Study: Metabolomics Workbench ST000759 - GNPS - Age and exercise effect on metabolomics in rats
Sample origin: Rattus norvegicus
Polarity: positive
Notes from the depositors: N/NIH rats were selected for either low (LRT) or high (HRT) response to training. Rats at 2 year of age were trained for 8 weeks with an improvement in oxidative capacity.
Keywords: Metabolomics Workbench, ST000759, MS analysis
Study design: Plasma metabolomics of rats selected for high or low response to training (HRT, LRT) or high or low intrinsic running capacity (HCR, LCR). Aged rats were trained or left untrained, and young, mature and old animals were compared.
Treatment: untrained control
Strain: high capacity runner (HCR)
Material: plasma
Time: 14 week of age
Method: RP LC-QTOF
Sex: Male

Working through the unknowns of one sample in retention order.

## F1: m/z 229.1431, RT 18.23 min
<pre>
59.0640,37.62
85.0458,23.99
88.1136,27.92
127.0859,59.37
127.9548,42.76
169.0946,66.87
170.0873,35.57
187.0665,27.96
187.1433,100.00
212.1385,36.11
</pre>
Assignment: No confident match or formula.

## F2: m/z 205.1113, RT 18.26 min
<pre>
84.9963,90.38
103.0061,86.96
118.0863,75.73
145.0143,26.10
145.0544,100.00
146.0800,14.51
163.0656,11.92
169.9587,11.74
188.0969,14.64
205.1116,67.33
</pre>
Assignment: Not annotated.

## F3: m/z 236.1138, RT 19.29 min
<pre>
98.9761,18.08
113.0595,32.80 <C6H9O2+>
153.0629,10.91
158.0136,22.15
159.0649,100.00 <C7H11O4+ loss of C2H7NO2>
194.0938,21.47
194.1298,13.81
201.1133,21.08
219.1227,24.45
236.1115,62.62 <C9H18NO6+ precursor>
</pre>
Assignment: Tentative composition C9H18NO6+. The call may need more than this one scan. (p = 0.70).
Candidates for C9H14O6 [M+NH4]+, with the chance of each: triacetin, CC(=O)OCC(COC(C)=O)OC(C)=O 39%; 1,1-diacetyloxypropan-2-yl acetate, CC(=O)OC(C)C(OC(C)=O)OC(C)=O 7%; other 54%

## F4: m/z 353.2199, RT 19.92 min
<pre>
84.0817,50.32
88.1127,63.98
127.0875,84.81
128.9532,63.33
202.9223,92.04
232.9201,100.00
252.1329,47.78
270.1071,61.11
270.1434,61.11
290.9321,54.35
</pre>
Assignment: Small ions: 127.0875 C6H11N2O+, 88.1127 C5H14N+, 84.0817 C5H10N+. Often a marker: 84.0817 (lysine or pipecolate immonium); isomers are possible.
